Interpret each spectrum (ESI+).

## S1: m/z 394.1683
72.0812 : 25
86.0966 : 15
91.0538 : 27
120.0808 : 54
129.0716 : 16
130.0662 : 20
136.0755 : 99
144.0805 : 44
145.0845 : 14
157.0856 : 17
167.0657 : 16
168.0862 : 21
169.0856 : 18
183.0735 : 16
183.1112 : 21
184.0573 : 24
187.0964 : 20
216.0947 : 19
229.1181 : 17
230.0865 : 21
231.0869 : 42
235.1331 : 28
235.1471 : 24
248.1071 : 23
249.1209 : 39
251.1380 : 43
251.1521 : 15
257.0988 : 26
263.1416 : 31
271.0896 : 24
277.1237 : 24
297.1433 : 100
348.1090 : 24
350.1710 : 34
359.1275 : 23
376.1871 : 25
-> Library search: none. No formula scored well. Fragments with one fitting formula: 144.0805 C10H10N+, 130.0662 C9H8N+, 120.0808 C8H10N+, 86.0966 C5H12N+, 72.0812 C4H10N+. Retention time: 621 s.

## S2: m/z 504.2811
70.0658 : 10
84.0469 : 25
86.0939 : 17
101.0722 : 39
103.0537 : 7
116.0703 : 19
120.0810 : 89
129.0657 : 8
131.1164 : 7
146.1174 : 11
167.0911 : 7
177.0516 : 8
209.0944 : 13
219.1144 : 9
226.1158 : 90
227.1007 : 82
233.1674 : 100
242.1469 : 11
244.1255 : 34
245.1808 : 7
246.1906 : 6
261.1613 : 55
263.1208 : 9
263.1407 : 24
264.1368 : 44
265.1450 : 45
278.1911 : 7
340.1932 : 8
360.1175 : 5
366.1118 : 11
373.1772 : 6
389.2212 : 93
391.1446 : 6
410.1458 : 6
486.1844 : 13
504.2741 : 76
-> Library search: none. No formula scored well. Fragments with one fitting formula: 120.0810 C8H10N+, 116.0703 C5H10NO2+, 101.0722 C4H9N2O+, 70.0658 C4H8N+. Retention time: 622 s.

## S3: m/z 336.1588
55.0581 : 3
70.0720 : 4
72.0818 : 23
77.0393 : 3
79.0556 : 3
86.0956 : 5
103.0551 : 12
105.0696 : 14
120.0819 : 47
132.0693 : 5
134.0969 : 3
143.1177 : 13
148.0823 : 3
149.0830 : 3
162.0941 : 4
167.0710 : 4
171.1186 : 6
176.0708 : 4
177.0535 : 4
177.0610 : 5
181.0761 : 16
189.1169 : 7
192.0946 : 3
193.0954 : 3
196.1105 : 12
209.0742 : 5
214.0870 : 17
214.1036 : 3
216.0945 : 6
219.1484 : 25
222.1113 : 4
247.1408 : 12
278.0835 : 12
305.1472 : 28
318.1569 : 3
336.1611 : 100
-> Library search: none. No formula scored well. Fragments with one fitting formula: 134.0969 C9H12N+, 120.0819 C8H10N+, 105.0696 C8H9+, 103.0551 C8H7+, 86.0956 C5H12N+, 77.0393 C6H5+, 72.0818 C4H10N+. Retention time: 622 s.

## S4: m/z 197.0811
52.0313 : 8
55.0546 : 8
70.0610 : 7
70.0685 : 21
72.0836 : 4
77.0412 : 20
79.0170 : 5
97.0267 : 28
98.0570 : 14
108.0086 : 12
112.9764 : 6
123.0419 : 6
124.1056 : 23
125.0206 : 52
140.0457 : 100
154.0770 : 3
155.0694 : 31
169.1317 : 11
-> C10H13O4+; most likely C10H12O4 as [M+H]+. No structure assigned. Retention time: 623 s.

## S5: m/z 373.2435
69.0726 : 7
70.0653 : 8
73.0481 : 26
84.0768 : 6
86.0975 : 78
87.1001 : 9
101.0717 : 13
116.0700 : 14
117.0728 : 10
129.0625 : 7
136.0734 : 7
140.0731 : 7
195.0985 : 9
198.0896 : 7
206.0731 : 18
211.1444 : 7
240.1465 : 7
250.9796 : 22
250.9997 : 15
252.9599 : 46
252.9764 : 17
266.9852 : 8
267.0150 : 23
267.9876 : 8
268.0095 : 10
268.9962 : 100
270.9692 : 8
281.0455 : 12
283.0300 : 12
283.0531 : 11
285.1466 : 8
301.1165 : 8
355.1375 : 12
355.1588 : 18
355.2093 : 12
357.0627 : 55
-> Best ion formula, uncertain: C17H33N4O5+. This scan alone may not settle the call. Much of the strong signal is not assigned to this ion. Retention time: 622 s.

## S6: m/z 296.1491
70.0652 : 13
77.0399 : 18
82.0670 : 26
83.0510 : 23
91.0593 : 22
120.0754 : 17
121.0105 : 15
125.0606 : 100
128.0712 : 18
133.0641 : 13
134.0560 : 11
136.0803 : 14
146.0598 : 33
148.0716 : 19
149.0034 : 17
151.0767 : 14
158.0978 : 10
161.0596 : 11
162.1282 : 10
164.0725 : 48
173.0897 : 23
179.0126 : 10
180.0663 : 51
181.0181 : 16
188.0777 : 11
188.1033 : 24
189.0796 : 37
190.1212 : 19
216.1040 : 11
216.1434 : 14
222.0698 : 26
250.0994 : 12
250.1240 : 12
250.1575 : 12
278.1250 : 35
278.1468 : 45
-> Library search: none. No formula scored well. Fragments with one fitting formula: 162.1282 C11H16N+, 158.0978 C11H12N+, 151.0767 C9H11O2+, 125.0606 C7H9O2+, 77.0399 C6H5+, 70.0652 C4H8N+. Retention time: 623 s.

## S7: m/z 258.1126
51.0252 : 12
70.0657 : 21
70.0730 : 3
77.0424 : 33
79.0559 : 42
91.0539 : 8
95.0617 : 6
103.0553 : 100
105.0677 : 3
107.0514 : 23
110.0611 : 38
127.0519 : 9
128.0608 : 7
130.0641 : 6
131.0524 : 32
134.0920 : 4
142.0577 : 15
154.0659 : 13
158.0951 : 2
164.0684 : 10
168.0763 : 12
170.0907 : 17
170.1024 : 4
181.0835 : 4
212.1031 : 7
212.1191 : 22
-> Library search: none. No formula scored well. Fragments with one fitting formula: 110.0611 C6H8NO+, 103.0553 C8H7+, 95.0617 C5H7N2+, 91.0539 C7H7+, 70.0657 C4H8N+. Retention time: 623 s.

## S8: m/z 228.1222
77.0407 : 36
84.0472 : 23
91.0564 : 27
104.0504 : 25 = C7H6N+
115.0541 : 69 = C9H7+
117.0576 : 24
126.0922 : 28 = C7H12NO+
127.0550 : 33 = C10H7+
128.0612 : 66
129.0710 : 29 = C10H9+ (loss of CH9NO4)
130.0651 : 41 = C9H8N+ (loss of C2H10O4)
132.0440 : 42 = C8H6NO+ (loss of C3H12O3)
141.0655 : 30
142.0659 : 40 = C10H8N+ (loss of CH10O4)
143.0693 : 34 = C7H11O3+ (loss of C4H7NO)
144.0813 : 59 = C10H10N+ (loss of CH8O4)
145.0661 : 23 = C10H9O+ (loss of CH9NO3)
146.0620 : 23
153.0649 : 25
154.0644 : 64
154.0849 : 44
155.0753 : 32
156.0820 : 39 = C11H10N+ (loss of H8O4)
167.0702 : 34 = C9H11O3+ (loss of C2H7NO)
168.0825 : 21
170.0588 : 38
170.0966 : 52
172.0727 : 80
173.0826 : 38
182.0615 : 74
183.0680 : 34
184.0756 : 22
198.0886 : 58
199.0988 : 44
200.0715 : 70
210.0896 : 100
-> Best ion formula, uncertain: C11H18NO4+. This scan alone may not settle the call. Estimated probability 0.87. Retention time: 622 s.

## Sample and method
Source given for the study: vinegar
Mass spectrometer: Agilent 5977B,  TripleTOF5600
Run details: material: commercial vinegar
Data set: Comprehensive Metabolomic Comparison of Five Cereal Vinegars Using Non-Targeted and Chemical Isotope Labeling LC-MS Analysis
